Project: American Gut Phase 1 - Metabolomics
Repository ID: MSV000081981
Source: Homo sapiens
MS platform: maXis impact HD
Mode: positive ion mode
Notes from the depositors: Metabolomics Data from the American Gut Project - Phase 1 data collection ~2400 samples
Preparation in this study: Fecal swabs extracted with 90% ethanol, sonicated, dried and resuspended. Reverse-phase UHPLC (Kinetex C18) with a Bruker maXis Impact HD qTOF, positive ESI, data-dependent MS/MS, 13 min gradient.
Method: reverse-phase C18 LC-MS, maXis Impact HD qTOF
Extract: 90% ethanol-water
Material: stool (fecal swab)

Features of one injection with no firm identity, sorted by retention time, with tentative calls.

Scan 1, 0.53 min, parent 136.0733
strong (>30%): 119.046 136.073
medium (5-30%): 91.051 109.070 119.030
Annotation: Likely formula C6H11NO ([M+Na]+, ion C6H11NNaO+). Confidence 0.78.
Peaks: 119.046 C6H8NaO+ loss of NH3 | 136.073 precursor
Structure candidates for C6H11NO [M+Na]+, most likely first: 42% N-isopropylacrylamide, C=CC(=O)NC(C)C | 58% other

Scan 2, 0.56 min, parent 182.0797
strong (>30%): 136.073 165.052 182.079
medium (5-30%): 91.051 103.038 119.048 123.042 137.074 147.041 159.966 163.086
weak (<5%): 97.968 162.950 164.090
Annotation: Composition C9H12NO3+; not identified further. Likely class: Carboxylic acids and derivatives. This scan alone may not settle the call. Confidence 0.96.
Peaks: 103.038 C4H7O3+ loss of C5H5N | 119.048 C8H7O+ loss of CH5NO2 | 123.042 C7H7O2+ loss of C2H5NO | 165.052 C9H9O3+ loss of NH3 | 182.079 precursor

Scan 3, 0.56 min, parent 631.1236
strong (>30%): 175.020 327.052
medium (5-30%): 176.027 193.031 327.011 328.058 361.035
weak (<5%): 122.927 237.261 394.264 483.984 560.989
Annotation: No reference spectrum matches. Formula candidates: C27H28NaO16+ 0.25.

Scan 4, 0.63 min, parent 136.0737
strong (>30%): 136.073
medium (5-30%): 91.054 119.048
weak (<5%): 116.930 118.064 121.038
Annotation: Ion formula probably C6H11NNaO+. This scan alone may not settle the call.

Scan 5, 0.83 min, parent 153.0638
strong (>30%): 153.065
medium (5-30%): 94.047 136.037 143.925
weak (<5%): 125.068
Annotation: Composition C7H9N2O2+; not identified further. This scan alone may not settle the call.

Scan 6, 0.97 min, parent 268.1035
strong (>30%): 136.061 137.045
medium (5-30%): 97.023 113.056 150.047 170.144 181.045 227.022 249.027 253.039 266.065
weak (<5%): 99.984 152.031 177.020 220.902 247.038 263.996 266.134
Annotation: [M+H]+ of C10H13N5O4; a weak lead is Adenosine, Nc1ncnc2c1ncn2C1OC(CO)C(O)C1O or something close to it. Confidence 0.55.
Peaks: 136.061 C5H6N5+ loss of C5H8O4 | 137.045 C5H5N4O+ loss of C5H9NO3
Structure candidates for C10H13N5O4 [M+H]+, most likely first: 23% Adenosine, Nc1ncnc2c1ncn2C1OC(CO)C(O)C1O | 5% 2-(6-aminopurin-9-yl)-5-methoxyoxolane-3,4-diol, COC1OC(n2cnc3c(N)ncnc32)C(O)C1O | 72% other

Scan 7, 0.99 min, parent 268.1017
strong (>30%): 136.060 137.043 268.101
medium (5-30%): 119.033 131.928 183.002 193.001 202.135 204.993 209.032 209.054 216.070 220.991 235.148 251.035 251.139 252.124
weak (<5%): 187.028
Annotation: Likely formula C10H13N5O4 ([M+H]+, ion C10H14N5O4+). This scan alone may not settle the call. Confidence 0.85.
Peaks: 209.054 C9H9N2O4+ loss of CH5N3 | 216.070 C6H10N5O4+ loss of C4H4 | 268.101 precursor
Structure candidates for C10H13N5O4 [M+H]+, most likely first: 24% Adenosine, Nc1ncnc2c1ncn2C1OC(CO)C(O)C1O | 76% other

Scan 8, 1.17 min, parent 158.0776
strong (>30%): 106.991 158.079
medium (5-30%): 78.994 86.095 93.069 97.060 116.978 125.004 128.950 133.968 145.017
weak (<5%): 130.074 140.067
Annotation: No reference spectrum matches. Formula: undetermined. Small ions: 86.095 C5H12N+.

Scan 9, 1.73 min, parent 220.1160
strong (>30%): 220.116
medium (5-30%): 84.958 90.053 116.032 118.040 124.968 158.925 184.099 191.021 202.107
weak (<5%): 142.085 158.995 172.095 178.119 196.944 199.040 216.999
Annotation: Likely formula C9H17NO5 ([M+H]+, ion C9H18NO5+).

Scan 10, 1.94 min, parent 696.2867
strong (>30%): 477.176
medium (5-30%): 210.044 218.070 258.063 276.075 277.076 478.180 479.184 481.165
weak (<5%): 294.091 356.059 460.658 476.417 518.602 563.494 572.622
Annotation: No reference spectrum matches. Formula candidates: C33H46NO15+ 0.12.

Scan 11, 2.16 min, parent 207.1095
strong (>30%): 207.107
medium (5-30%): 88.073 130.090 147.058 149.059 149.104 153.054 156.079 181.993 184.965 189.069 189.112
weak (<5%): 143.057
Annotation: Composition C9H16N2NaO2+; not identified further. This ion alone may not settle the call.

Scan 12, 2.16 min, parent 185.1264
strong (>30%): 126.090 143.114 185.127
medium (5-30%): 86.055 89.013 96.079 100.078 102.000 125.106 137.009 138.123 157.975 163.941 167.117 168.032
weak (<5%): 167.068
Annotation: Likely formula C9H16N2O2 ([M+H]+, ion C9H17N2O2+). This scan alone may not settle the call. Confidence 0.79.
Peaks: 96.079 C6H10N+ loss of C3H7NO2 | 125.106 C7H13N2+ loss of C2H4O2 | 126.090 C7H12NO+ loss of C2H5NO | 167.117 C9H15N2O+ loss of H2O | 185.127 precursor
Structure candidates for C9H16N2O2 [M+H]+, most likely first: 36% N-[3-(2-oxopyrrolidin-1-yl)propyl]acetamide, CC(=O)NCCCN1CCCC1=O | 64% other

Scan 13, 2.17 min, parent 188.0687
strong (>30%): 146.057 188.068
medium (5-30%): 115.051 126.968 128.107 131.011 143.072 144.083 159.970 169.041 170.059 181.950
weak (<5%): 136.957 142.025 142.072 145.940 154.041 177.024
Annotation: Ion formula probably C11H10NO2+. Confidence 0.73.
Peaks: 146.057 C9H8NO+ loss of C2H2O | 170.059 C11H8NO+ loss of H2O | 188.068 precursor

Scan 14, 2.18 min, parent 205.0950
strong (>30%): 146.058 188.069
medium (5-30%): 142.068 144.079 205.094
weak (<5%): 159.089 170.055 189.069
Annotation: [M+H]+ of C11H12N2O2, probably Tryptophan, NC(Cc1c[nH]c2ccccc12)C(=O)O. This scan alone may not settle the call. Confidence 0.86.
Peaks: 144.079 C10H10N+ loss of CH3NO2 | 146.058 C9H8NO+ loss of C2H5NO | 188.069 C11H10NO2+ loss of NH3 | 205.094 precursor
Structure candidates for C11H12N2O2 [M+H]+, most likely first: 86% Tryptophan, NC(Cc1c[nH]c2ccccc12)C(=O)O | 14% other

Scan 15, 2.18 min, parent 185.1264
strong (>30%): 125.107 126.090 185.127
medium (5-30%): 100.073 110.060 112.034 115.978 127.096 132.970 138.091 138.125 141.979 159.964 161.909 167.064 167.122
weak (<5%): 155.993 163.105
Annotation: Likely formula C9H16N2O2 ([M+H]+, ion C9H17N2O2+). This scan alone may not settle the call. Confidence 0.78.
Peaks: 100.073 C5H10NO+ loss of C4H7NO | 110.060 C6H8NO+ loss of C3H9NO | 125.107 C7H13N2+ loss of C2H4O2 | 126.090 C7H12NO+ loss of C2H5NO | 138.091 C8H12NO+ loss of CH5NO | 185.127 precursor
Structure candidates for C9H16N2O2 [M+H]+, most likely first: 36% N-[3-(2-oxopyrrolidin-1-yl)propyl]acetamide, CC(=O)NCCCN1CCCC1=O | 64% other

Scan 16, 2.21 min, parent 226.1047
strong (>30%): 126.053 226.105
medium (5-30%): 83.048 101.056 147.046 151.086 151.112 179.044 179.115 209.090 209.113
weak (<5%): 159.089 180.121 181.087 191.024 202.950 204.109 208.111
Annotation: Ion formula probably C11H16NO4+. This scan alone may not settle the call.

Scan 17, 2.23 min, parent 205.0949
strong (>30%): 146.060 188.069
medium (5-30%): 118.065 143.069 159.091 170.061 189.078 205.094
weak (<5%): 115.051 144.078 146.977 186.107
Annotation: [M+H]+ of C11H12N2O2, probably Tryptophan, NC(Cc1c[nH]c2ccccc12)C(=O)O. Confidence 0.82.
Peaks: 118.065 C8H8N+ loss of C3H5NO2 | 146.060 C9H8NO+ loss of C2H5NO | 159.091 C10H11N2+ tryptophan immonium | 188.069 C11H10NO2+ loss of NH3 | 205.094 precursor
Structure candidates for C11H12N2O2 [M+H]+, most likely first: 82% Tryptophan, NC(Cc1c[nH]c2ccccc12)C(=O)O | 18% other

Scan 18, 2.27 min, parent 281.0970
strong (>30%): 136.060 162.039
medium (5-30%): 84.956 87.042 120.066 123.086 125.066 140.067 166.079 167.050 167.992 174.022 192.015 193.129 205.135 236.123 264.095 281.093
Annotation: [M+H]+ of C10H12N6O4; best candidate, uncertain: 3-hydroxy-2-(7H-purin-6-ylcarbamoylamino)butanoic acid, CC(O)C(NC(=O)Nc1ncnc2nc[nH]c12)C(=O)O. Confidence 0.60.
Peaks: 162.039 C6H4N5O+ loss of C4H9NO3
Structure candidates for C10H12N6O4 [M+H]+, most likely first: 60% 3-hydroxy-2-(7H-purin-6-ylcarbamoylamino)butanoic acid, CC(O)C(NC(=O)Nc1ncnc2nc[nH]c12)C(=O)O | 40% other

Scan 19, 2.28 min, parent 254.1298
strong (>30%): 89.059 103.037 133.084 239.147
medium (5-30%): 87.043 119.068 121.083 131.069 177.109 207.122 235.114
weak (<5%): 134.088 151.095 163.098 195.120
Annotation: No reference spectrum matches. Formula: undetermined.

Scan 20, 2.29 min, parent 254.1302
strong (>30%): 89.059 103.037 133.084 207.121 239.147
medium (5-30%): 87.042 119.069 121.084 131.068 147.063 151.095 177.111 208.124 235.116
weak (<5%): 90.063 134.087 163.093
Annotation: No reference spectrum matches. Formula: undetermined. Small ions: 121.084 C5H13O3+.

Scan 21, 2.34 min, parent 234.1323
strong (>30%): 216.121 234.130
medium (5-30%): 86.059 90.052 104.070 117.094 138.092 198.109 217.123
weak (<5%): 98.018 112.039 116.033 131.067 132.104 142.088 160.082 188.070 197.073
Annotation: Ion formula probably C10H20NO5+. Confidence 0.84.
Peaks: 86.059 C4H8NO+ loss of C6H12O4 | 104.070 C4H10NO2+ loss of C6H10O3 | 112.039 C5H6NO2+ loss of C5H14O3 | 116.033 C4H6NO3+ loss of C6H14O2 | 138.092 C8H12NO+ loss of C2H8O4 | 198.109 C10H16NO3+ loss of 2 H2O | 216.121 C10H18NO4+ loss of H2O | 234.130 precursor
Structure candidates for C10H19NO5 [M+H]+, most likely first: 26% Hopantenic acid, CC(C)(CO)C(O)C(=O)NCCCC(=O)O | 74% other

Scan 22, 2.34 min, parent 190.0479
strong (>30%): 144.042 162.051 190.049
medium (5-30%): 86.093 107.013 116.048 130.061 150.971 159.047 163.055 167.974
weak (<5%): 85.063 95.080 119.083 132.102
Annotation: Ion formula probably C10H8NO3+. This scan alone may not settle the call.

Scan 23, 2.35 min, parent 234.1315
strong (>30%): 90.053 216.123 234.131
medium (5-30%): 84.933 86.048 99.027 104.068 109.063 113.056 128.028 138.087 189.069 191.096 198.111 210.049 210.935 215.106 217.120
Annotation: Ion formula probably C10H20NO5+. Confidence 0.53.
Peaks: 104.068 C4H10NO2+ loss of C6H10O3 | 109.063 C7H9O+ loss of C3H11NO4 | 198.111 C10H16NO3+ loss of 2 H2O | 216.123 C10H18NO4+ loss of H2O | 234.131 precursor

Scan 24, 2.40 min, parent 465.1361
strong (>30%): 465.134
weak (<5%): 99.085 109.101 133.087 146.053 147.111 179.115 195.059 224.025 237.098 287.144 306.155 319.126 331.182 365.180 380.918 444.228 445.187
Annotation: Ion formula probably C20H26NaO11+. This scan alone may not settle the call.

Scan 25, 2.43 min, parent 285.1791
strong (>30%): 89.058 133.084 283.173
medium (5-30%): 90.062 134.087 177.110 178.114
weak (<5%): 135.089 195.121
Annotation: Ion formula probably C14H25N2O4+. This ion alone may not settle the call. Confidence 0.71.
